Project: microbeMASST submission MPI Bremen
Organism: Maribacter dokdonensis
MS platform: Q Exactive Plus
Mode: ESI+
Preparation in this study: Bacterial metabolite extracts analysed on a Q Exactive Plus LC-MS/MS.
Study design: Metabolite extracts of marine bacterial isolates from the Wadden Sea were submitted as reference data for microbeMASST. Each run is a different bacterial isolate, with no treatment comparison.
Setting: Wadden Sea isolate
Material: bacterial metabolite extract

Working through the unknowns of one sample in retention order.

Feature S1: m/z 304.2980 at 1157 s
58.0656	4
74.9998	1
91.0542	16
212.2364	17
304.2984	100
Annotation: Likely Benzododecinium, CCCCCCCCCCCC[N+](C)(C)Cc1ccccc1 or a close isomer (C21H38N, [M]+). Likely class: Benzene and substituted derivatives.
Possible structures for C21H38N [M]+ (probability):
Benzododecinium, CCCCCCCCCCCC[N+](C)(C)Cc1ccccc1: 0.83
not listed: 0.17

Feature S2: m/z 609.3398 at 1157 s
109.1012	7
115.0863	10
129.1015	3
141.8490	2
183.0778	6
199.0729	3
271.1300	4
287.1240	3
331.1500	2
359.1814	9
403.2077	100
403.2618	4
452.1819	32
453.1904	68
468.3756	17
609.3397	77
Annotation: Tentative composition C28H58KO9S+. This ion alone may not settle the call.

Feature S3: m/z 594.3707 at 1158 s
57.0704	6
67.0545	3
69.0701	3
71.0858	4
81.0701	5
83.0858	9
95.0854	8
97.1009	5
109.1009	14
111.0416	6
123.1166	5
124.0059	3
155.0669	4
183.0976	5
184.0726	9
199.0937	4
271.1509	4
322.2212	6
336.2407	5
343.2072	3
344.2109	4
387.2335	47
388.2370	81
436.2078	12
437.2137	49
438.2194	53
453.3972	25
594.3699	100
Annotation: Low-mass fragments fit 123.1166 C9H15+, 109.1009 C8H13+, 97.1009 C7H13+, 95.0854 C7H11+, 83.0858 C6H11+, 81.0701 C6H9+, 71.0858 C5H11+, 57.0704 C4H9+. No formula scored well. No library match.

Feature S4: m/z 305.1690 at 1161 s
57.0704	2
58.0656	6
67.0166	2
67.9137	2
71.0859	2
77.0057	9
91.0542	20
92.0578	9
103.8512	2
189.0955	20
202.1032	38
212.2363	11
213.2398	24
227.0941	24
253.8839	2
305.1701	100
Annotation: Low-mass fragments fit 91.0542 C7H7+, 71.0859 C5H11+, 58.0656 C3H8N+. Often a marker: 91.0542 (benzyl or tropylium); isomers are possible. No formula scored well. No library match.

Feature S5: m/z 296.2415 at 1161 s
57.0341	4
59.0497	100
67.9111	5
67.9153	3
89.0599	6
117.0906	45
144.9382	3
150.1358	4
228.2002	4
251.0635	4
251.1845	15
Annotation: Mass differences fit C2H7N to 251.1845. C14H34NO5+; most likely C14H30O5 as [M+NH4]+. No structure assigned.
Possible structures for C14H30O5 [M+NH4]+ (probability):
CCOCC(C)OCC(C)OCC(C)OCC(C)O: 0.27
2-[2-[2-(2-ethoxypropoxy)propoxy]propoxy]propan-1-ol, CCOC(C)COC(C)COC(C)COC(C)CO: 0.08
CCOCCCOCCCOCCCOCCCO (in silico): 0.03
not listed: 0.62

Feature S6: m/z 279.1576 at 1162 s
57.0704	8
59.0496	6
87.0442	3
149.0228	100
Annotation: Tentatively Diisobutyl phthalate, CC(C)COC(=O)c1ccccc1C(=O)OCC(C)C or a related isomer (C16H22O4, [M+H]+).
Possible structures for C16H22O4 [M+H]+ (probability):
Dibutyl phthalate, CCCCOC(=O)c1ccccc1C(=O)OCCCC: 0.30
Diisobutyl phthalate, CC(C)COC(=O)c1ccccc1C(=O)OCC(C)C: 0.14
MEHP, CCCCC(CC)COC(=O)c1ccccc1C(=O)O: 0.07
Octyl hydrogen phthalate, CCCCCCCCOC(=O)c1ccccc1C(=O)O: 0.03
not listed: 0.46

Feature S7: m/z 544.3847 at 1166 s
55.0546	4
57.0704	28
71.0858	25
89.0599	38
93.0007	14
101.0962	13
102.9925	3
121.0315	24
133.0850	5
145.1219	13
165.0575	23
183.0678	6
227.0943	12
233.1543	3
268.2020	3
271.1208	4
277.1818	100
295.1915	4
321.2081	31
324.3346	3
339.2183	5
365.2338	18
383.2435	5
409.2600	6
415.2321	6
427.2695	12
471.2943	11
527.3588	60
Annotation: Mass differences fit NH3 to 527.3588. C26H58NO8S+; most likely C26H54O8S as [M+NH4]+. No structure assigned.
Possible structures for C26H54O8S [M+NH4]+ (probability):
CCCCCCCCCCCCS(=O)(=O)OCCOCCOCCOCCOCCOCCCC (in silico): 0.08
CCCCCCCCCCS(=O)(=O)CCOCCOCCOCCOCCOCCOCCCC (in silico): 0.07
not listed: 0.85

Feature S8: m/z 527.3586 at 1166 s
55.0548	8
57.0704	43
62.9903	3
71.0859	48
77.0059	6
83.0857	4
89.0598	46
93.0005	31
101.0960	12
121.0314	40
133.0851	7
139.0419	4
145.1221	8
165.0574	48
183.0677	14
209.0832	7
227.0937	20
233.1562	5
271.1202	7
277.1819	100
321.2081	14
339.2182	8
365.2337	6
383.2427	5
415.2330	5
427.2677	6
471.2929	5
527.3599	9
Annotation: Tentative composition C26H55O8S+. This ion alone may not settle the call.

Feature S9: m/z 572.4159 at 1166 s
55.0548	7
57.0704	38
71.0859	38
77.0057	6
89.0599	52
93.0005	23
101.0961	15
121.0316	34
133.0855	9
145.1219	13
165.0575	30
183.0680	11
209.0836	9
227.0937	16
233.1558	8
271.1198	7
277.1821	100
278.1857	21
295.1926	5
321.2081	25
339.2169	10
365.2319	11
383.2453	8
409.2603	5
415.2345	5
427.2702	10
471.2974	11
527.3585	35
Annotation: Low-mass fragments fit 145.1219 C8H17O2+, 133.0855 C6H13O3+, 101.0961 C6H13O+, 89.0599 C4H9O2+, 71.0859 C5H11+, 57.0704 C4H9+, 55.0548 C4H7+. Often a marker: 89.0599 (polyethylene glycol unit); isomers are possible. No formula scored well. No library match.

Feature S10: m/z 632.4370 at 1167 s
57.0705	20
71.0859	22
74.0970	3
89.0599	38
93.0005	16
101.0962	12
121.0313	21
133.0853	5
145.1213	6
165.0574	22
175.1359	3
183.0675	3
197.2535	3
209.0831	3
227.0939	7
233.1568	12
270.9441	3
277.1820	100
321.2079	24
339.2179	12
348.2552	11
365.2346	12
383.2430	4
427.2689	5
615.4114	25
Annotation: Mass differences fit NH3 to 615.4114. Tentative composition C30H66NO10S+.

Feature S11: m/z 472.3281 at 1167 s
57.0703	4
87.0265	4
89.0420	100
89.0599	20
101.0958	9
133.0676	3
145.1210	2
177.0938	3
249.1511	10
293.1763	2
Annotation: Low-mass fragments fit 101.0958 C6H13O+, 89.0599 C4H9O2+. Often a marker: 89.0599 (polyethylene glycol unit); isomers are possible. No formula scored well. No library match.

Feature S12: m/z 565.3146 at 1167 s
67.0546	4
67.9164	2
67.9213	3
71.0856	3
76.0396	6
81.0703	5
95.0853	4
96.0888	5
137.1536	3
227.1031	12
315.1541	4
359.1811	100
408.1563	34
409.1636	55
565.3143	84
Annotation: Tentative composition C26H54KO8S+. This ion alone may not settle the call.

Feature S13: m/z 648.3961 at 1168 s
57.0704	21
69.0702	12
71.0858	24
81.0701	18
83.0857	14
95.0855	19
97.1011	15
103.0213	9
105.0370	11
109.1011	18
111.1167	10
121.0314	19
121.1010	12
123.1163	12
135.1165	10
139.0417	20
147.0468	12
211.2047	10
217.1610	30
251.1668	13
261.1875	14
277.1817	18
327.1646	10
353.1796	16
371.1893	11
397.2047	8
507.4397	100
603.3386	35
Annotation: Low-mass fragments fit 123.1163 C9H15+, 109.1011 C8H13+, 97.1011 C7H13+, 95.0855 C7H11+, 83.0857 C6H11+, 81.0701 C6H9+, 71.0858 C5H11+, 57.0704 C4H9+. No formula scored well. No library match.

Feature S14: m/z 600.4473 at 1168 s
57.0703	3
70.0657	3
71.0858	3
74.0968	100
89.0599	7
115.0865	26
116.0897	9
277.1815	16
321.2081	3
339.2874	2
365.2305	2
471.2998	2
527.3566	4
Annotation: Low-mass fragments fit 115.0865 C5H11N2O+, 89.0599 C4H9O2+, 74.0968 C4H12N+. No formula scored well. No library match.

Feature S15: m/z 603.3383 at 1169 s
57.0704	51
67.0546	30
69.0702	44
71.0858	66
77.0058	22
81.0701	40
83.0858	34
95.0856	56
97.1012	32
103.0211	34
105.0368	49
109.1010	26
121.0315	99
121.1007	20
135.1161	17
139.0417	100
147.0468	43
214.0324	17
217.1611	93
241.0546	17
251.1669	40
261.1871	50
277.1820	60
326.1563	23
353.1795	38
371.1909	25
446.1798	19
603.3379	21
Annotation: Low-mass fragments fit 97.1012 C7H13+, 95.0856 C7H11+, 83.0858 C6H11+, 81.0701 C6H9+, 71.0858 C5H11+, 69.0702 C5H9+, 67.0546 C5H7+, 57.0704 C4H9+. No formula scored well. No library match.

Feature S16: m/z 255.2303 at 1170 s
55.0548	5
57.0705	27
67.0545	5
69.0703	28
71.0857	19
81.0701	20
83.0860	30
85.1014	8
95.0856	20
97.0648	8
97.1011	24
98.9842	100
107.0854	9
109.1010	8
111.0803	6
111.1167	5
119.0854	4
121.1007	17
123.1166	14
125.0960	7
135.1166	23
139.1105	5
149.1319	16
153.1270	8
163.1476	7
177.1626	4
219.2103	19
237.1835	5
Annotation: Mass differences fit 2 H2O to 219.2103. Ion formula C16H31O2+; adduct and structure open.

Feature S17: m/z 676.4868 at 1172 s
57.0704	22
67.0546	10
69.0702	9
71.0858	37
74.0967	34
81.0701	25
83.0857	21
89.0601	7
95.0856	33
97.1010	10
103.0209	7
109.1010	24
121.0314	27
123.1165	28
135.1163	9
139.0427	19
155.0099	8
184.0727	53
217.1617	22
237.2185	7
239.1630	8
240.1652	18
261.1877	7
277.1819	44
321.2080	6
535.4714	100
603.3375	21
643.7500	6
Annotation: Mass differences fit C2H8NO4P to 535.4714. Tentative composition C36H71NO8P+.

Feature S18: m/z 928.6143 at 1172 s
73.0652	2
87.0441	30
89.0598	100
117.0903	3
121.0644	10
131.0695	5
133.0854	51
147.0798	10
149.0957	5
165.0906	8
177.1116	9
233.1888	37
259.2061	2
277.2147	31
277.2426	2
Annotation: Tentatively CC(C)(C)CC(C)(C)c1ccc(OCCOCCOCCOCCOCCOCCOCCOCCOCCOCCOCCOCCOCCOCCOCCOCCO)cc1 or a related isomer (C46H86O17, [M+NH4]+).
Possible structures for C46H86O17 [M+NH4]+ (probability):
CC(C)(C)CC(C)(C)c1ccc(OCCOCCOCCOCCOCCOCCOCCOCCOCCOCCOCCOCCOCCOCCOCCOCCO)cc1: 0.32
CCCCCCCCc1ccc(OCCOCCOCCOCCOCCOCCOCCOCCOCCOCCOCCOCCOCCOCCOCCOCCO)cc1: 0.14
not listed: 0.54

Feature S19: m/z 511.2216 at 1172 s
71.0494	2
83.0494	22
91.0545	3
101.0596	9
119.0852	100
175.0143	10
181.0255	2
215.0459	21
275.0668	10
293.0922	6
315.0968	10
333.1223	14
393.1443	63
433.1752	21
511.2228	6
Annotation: Mass differences fit C6H6 to 433.1752. Tentative composition C29H36O6P+.
Possible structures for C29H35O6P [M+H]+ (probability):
CC(C)(c1ccccc1)c1ccc(OP2(=O)OCC(CO)(CO)CO2)c(C(C)(C)c2ccccc2)c1 (in silico): 0.10
not listed: 0.90
